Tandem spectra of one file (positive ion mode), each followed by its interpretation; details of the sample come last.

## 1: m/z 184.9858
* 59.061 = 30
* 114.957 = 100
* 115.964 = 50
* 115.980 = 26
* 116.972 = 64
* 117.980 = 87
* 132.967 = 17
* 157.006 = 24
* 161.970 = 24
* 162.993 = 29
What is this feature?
Reads as inorganic or metal-containing ion. tR 480 s.

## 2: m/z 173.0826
* 65.027 = 28 C4H3N+•
* 68.037 = 4
* 92.037 = 100 C5H4N2+•
* 106.053 = 13 C6H6N2+•
* 111.056 = 15
* 132.056 = 9 C7H6N3+
* 133.064 = 81 C7H7N3+•
* 134.072 = 5 C7H8N3+
* 147.080 = 14 C8H9N3+•
* 173.083 = 10 precursor
Identity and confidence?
Ion formula probably C9H9N4+. Possibly formed in the source. tR 447 s.

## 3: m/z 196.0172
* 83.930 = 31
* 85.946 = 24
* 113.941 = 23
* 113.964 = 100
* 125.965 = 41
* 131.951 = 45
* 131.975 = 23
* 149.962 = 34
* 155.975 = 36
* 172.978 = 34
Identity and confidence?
Reads as inorganic or metal-containing ion. tR 513 s.

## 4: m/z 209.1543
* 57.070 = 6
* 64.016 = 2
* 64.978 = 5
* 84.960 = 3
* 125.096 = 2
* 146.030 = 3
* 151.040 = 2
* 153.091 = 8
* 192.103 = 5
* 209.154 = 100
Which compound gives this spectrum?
Ion formula probably C13H21O2+. This scan alone may not settle the call. tR 283 s.

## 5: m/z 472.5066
* 64.978 = 14
* 86.097 = 51 C5H12N+
* 126.128 = 100 C8H16N+
* 172.970 = 7
* 200.953 = 24
* 207.079 = 7
* 299.346 = 7
* 302.106 = 7
* 351.017 = 6
* 472.507 = 14 precursor
What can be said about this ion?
Ion formula probably C26H62N7+. This scan alone may not settle the call. tR 172 s.
Ranked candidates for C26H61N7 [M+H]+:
  CNCCCCNCCCCNCCCCNCCCCNCCCCNCCCCNC (in silico), p=0.13
  not listed, p=0.87

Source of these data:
Instrument: Q Exactive
Method: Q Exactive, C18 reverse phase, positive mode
Run type: blank
Project: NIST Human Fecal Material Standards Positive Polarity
